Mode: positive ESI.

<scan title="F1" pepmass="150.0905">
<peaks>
<Peak mass="77.038" int="43" annotation="C6H5+ loss of C3H7NO"/>
<Peak mass="80.049" int="68" annotation="C5H6N+ loss of C4H6O"/>
<Peak mass="81.034" int="30" annotation="C5H5O+ loss of C4H7N"/>
<Peak mass="81.056" int="20"/>
<Peak mass="91.055" int="46" annotation="C7H7+ loss of C2H5NO"/>
<Peak mass="93.068" int="21"/>
<Peak mass="94.071" int="12"/>
<Peak mass="95.049" int="41" annotation="C6H7O+ loss of C3H5N"/>
<Peak mass="103.054" int="167" annotation="C8H7+ loss of CH5NO"/>
<Peak mass="104.054" int="17"/>
<Peak mass="105.044" int="133"/>
<Peak mass="108.044" int="195" annotation="C6H6NO+ loss of C3H6"/>
<Peak mass="109.051" int="190" annotation="C6H7NO+•"/>
<Peak mass="110.034" int="15"/>
<Peak mass="110.056" int="25"/>
<Peak mass="117.053" int="13"/>
<Peak mass="120.044" int="111" annotation="C7H6NO+ loss of C2H6"/>
<Peak mass="121.064" int="147" annotation="C8H9O+ loss of CH3N"/>
<Peak mass="122.060" int="72" annotation="C7H8NO+ loss of C2H4"/>
<Peak mass="123.092" int="17"/>
<Peak mass="126.054" int="147"/>
<Peak mass="132.078" int="10"/>
<Peak mass="133.072" int="11"/>
<Peak mass="134.058" int="38"/>
<Peak mass="135.030" int="23"/>
<Peak mass="135.064" int="15"/>
<Peak mass="136.099" int="10"/>
<Peak mass="137.085" int="11"/>
<Peak mass="150.091" int="999" annotation="precursor"/>
</peaks>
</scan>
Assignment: Composition C9H12NO+; not identified further. A better scan would help confirm this. Eluted at 28 s.

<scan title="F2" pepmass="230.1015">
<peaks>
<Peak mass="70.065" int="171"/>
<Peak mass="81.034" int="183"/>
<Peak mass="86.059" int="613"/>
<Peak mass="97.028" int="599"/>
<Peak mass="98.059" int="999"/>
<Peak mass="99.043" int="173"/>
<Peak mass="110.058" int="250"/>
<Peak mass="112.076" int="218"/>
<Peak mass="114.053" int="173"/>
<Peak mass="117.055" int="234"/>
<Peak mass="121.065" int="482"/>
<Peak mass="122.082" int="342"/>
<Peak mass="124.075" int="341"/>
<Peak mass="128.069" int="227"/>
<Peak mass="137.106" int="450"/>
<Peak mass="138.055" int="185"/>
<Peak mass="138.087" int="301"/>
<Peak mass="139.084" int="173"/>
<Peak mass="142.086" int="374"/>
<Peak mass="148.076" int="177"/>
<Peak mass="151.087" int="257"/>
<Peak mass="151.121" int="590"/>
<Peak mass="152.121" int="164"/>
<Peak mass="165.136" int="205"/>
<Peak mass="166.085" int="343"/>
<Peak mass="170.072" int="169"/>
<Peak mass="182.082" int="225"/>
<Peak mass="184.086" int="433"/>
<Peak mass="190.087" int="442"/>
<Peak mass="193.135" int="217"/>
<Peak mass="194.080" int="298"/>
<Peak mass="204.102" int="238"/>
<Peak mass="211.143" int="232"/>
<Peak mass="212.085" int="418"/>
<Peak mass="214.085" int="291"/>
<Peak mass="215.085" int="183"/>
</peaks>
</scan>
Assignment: Composition C10H16NO5+; not identified further. A better scan would help confirm this. Eluted at 28 s.

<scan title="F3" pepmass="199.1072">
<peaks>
<Peak mass="80.048" int="66"/>
<Peak mass="94.053" int="38"/>
<Peak mass="95.059" int="50" annotation="C5H7N2+"/>
<Peak mass="107.059" int="175" annotation="C6H7N2+ loss of C3H8O3"/>
<Peak mass="108.067" int="346" annotation="C6H8N2+•"/>
<Peak mass="109.076" int="979" annotation="C6H9N2+ loss of C3H6O3"/>
<Peak mass="110.080" int="46"/>
<Peak mass="111.054" int="83"/>
<Peak mass="118.052" int="43"/>
<Peak mass="119.059" int="30"/>
<Peak mass="120.068" int="107" annotation="C7H8N2+•"/>
<Peak mass="121.075" int="844" annotation="C7H9N2+ loss of C2H6O3"/>
<Peak mass="122.083" int="151" annotation="C7H10N2+•"/>
<Peak mass="125.071" int="231" annotation="C6H9N2O+ loss of C3H6O2"/>
<Peak mass="126.063" int="32"/>
<Peak mass="126.092" int="32"/>
<Peak mass="132.068" int="51"/>
<Peak mass="133.075" int="636" annotation="C8H9N2+ loss of CH6O3"/>
<Peak mass="134.081" int="137"/>
<Peak mass="135.090" int="999"/>
<Peak mass="136.095" int="85"/>
<Peak mass="137.070" int="246" annotation="C7H9N2O+ loss of C2H6O2"/>
<Peak mass="138.076" int="74"/>
<Peak mass="145.075" int="249" annotation="C9H9N2+ loss of 3 H2O"/>
<Peak mass="146.081" int="29"/>
<Peak mass="147.057" int="29"/>
<Peak mass="151.087" int="216" annotation="C8H11N2O+ loss of CH4O2"/>
<Peak mass="151.125" int="34"/>
<Peak mass="152.094" int="38"/>
<Peak mass="153.101" int="58" annotation="C8H13N2O+ loss of CH2O2"/>
<Peak mass="161.069" int="28"/>
<Peak mass="163.086" int="589" annotation="C9H11N2O+ loss of 2 H2O"/>
<Peak mass="164.089" int="35"/>
<Peak mass="181.097" int="168" annotation="C9H13N2O2+ loss of H2O"/>
<Peak mass="182.100" int="34"/>
<Peak mass="199.108" int="143" annotation="precursor"/>
</peaks>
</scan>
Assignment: C9H15N2O3+; most likely C9H14N2O3 as [M+H]+. No structure assigned. Likely class: Diazines. Eluted at 29 s.
Structure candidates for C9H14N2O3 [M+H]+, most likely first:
0.36 2-Methyl-3-(2',3',4'-trihydroxybutyl)pyrazine, Cc1nccnc1CC(O)C(O)CO
0.17 4-(6-methylpyrazin-2-yl)butane-1,2,3-triol, Cc1cncc(CC(O)C(O)CO)n1
0.47 other

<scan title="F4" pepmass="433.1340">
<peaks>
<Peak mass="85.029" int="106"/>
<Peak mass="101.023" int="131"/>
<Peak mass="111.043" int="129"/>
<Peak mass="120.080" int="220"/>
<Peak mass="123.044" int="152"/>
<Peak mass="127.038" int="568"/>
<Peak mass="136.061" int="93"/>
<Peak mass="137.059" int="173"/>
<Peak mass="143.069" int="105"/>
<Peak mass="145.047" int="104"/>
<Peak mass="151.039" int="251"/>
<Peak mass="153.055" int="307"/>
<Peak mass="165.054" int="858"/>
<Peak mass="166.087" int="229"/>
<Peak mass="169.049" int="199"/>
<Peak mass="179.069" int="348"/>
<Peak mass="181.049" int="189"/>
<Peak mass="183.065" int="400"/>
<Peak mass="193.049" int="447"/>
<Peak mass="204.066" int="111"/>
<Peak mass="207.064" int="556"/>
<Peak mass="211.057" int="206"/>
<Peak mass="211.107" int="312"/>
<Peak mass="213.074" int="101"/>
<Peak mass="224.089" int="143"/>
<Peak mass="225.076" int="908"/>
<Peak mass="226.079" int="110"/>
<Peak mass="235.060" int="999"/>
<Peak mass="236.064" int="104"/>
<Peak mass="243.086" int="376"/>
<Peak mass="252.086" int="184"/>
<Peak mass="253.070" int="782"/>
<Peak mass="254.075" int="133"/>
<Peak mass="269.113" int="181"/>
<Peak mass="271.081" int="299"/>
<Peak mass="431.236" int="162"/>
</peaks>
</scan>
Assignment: Mass differences fit C6H10O5 to 271.081, C6H12O6 to 253.070. Low-mass fragments fit 166.087 C9H12NO2+, 153.055 C8H9O3+, 120.080 C8H10N+, 101.023 C4H5O3+. Commonly read as 120.080 (phenylalanine immonium), though other structures fit. Eluted at 30 s.

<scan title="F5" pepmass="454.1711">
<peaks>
<Peak mass="120.080" int="290" annotation="C8H10N+"/>
<Peak mass="121.083" int="27"/>
<Peak mass="127.038" int="999" annotation="C6H7O3+"/>
<Peak mass="128.041" int="100"/>
<Peak mass="129.053" int="44"/>
<Peak mass="145.048" int="24"/>
<Peak mass="147.043" int="97" annotation="C9H7O2+"/>
<Peak mass="149.060" int="24"/>
<Peak mass="166.086" int="292" annotation="C9H12NO2+"/>
<Peak mass="167.089" int="32"/>
<Peak mass="227.104" int="63"/>
<Peak mass="258.130" int="20"/>
<Peak mass="276.143" int="36"/>
<Peak mass="452.190" int="24"/>
</peaks>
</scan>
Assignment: Tentative composition C21H28NO10+. Another ion of the same compound would help confirm this. Eluted at 33 s.

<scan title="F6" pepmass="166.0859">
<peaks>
<Peak mass="77.039" int="32"/>
<Peak mass="79.056" int="30"/>
<Peak mass="91.053" int="62" annotation="C7H7+ loss of C2H5NO2"/>
<Peak mass="93.068" int="41"/>
<Peak mass="95.050" int="35"/>
<Peak mass="103.054" int="662" annotation="C8H7+ loss of CH5NO2"/>
<Peak mass="104.056" int="88"/>
<Peak mass="105.043" int="160"/>
<Peak mass="107.060" int="27"/>
<Peak mass="118.062" int="44"/>
<Peak mass="119.073" int="31"/>
<Peak mass="120.081" int="999" annotation="C8H10N+ loss of CH2O2"/>
<Peak mass="121.064" int="181" annotation="C8H9O+ loss of CH3NO"/>
<Peak mass="121.082" int="101"/>
<Peak mass="122.060" int="102" annotation="C7H8NO+ loss of C2H4O"/>
<Peak mass="122.085" int="44"/>
<Peak mass="123.068" int="52"/>
<Peak mass="124.073" int="29"/>
<Peak mass="134.057" int="58"/>
<Peak mass="136.074" int="92" annotation="C8H10NO+ loss of CH2O"/>
<Peak mass="137.106" int="26"/>
<Peak mass="148.074" int="50" annotation="C9H10NO+ loss of H2O"/>
<Peak mass="149.081" int="41"/>
<Peak mass="149.105" int="50"/>
<Peak mass="164.107" int="232"/>
<Peak mass="166.087" int="63" annotation="precursor"/>
</peaks>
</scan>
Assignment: C9H12NO2+; most likely C9H11NO2 as [M+H]+. No structure assigned. Eluted at 37 s.
Structure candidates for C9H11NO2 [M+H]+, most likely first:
0.26 Phenylalanine, NC(Cc1ccccc1)C(=O)O
0.74 other

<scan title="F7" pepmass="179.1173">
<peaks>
<Peak mass="91.054" int="128" annotation="C7H7+ loss of C3H8N2O"/>
<Peak mass="93.053" int="86"/>
<Peak mass="94.059" int="82"/>
<Peak mass="103.055" int="75"/>
<Peak mass="105.036" int="114"/>
<Peak mass="106.064" int="169" annotation="C7H8N+ loss of C3H7NO"/>
<Peak mass="108.045" int="197" annotation="C6H6NO+ loss of C4H9N"/>
<Peak mass="109.078" int="89"/>
<Peak mass="115.053" int="361" annotation="C9H7+ loss of CH8N2O"/>
<Peak mass="117.069" int="323" annotation="C9H9+ loss of CH6N2O"/>
<Peak mass="118.065" int="136" annotation="C8H8N+ loss of C2H7NO"/>
<Peak mass="119.063" int="78"/>
<Peak mass="120.082" int="181"/>
<Peak mass="121.067" int="115"/>
<Peak mass="122.083" int="120" annotation="C7H10N2+•"/>
<Peak mass="132.044" int="480"/>
<Peak mass="132.081" int="493" annotation="C9H10N+ loss of CH5NO"/>
<Peak mass="133.053" int="148" annotation="C8H7NO+•"/>
<Peak mass="133.076" int="438" annotation="C8H9N2+ loss of C2H6O"/>
<Peak mass="134.094" int="127"/>
<Peak mass="137.106" int="419"/>
<Peak mass="140.051" int="126"/>
<Peak mass="142.064" int="381"/>
<Peak mass="144.079" int="173"/>
<Peak mass="145.066" int="191"/>
<Peak mass="146.084" int="144" annotation="C9H10N2+•"/>
<Peak mass="149.069" int="124"/>
<Peak mass="149.107" int="187" annotation="C9H13N2+ loss of CH2O"/>
<Peak mass="150.089" int="72"/>
<Peak mass="160.075" int="682"/>
<Peak mass="161.081" int="112"/>
<Peak mass="161.106" int="999" annotation="C10H13N2+ loss of H2O"/>
<Peak mass="162.095" int="208"/>
<Peak mass="177.104" int="95"/>
<Peak mass="177.140" int="138"/>
<Peak mass="179.118" int="632" annotation="precursor"/>
</peaks>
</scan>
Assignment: Tentative composition C10H15N2O+. Eluted at 38 s.

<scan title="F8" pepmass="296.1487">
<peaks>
<Peak mass="98.059" int="49" annotation="C5H8NO+"/>
<Peak mass="101.062" int="65"/>
<Peak mass="108.044" int="57" annotation="C6H6NO+"/>
<Peak mass="120.081" int="73" annotation="C8H10N+"/>
<Peak mass="131.057" int="52"/>
<Peak mass="132.082" int="59"/>
<Peak mass="134.062" int="47"/>
<Peak mass="136.069" int="54"/>
<Peak mass="136.110" int="60"/>
<Peak mass="152.109" int="57"/>
<Peak mass="154.086" int="93" annotation="C8H12NO2+"/>
<Peak mass="162.091" int="70" annotation="C10H12NO+"/>
<Peak mass="174.077" int="57"/>
<Peak mass="175.087" int="52"/>
<Peak mass="178.083" int="85"/>
<Peak mass="182.117" int="125" annotation="C10H16NO2+"/>
<Peak mass="190.084" int="53"/>
<Peak mass="193.096" int="113"/>
<Peak mass="194.081" int="110" annotation="C10H12NO3+"/>
<Peak mass="196.096" int="50" annotation="C10H14NO3+"/>
<Peak mass="198.112" int="115" annotation="C10H16NO3+ loss of C5H6O2"/>
<Peak mass="204.100" int="120"/>
<Peak mass="205.173" int="86"/>
<Peak mass="206.114" int="49"/>
<Peak mass="208.132" int="75" annotation="C12H18NO2+ loss of C3H4O3"/>
<Peak mass="221.095" int="61"/>
<Peak mass="222.077" int="59"/>
<Peak mass="234.113" int="73" annotation="C13H16NO3+ loss of C2H6O2"/>
<Peak mass="236.089" int="50"/>
<Peak mass="236.125" int="75"/>
<Peak mass="254.138" int="999" annotation="C13H20NO4+ loss of C2H2O"/>
<Peak mass="255.142" int="171"/>
<Peak mass="264.089" int="64"/>
<Peak mass="278.139" int="129" annotation="C15H20NO4+ loss of H2O"/>
<Peak mass="294.136" int="165"/>
<Peak mass="296.150" int="737" annotation="precursor"/>
</peaks>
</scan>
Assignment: Tentative composition C15H22NO5+. Eluted at 41 s.

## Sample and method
Source given for the study: food metagenome
Acquired on: maXis
Study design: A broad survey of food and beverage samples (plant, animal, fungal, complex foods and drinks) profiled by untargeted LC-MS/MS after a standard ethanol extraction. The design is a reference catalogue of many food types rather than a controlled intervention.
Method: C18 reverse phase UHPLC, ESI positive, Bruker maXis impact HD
Setting: solid material, frozen
Material: Grain_mixture_only_brewing
Extract: ethanol-water (19:1)
Food category: food_source_plant
Project: GFOP - Food - Beverage - Data set 1
Keywords: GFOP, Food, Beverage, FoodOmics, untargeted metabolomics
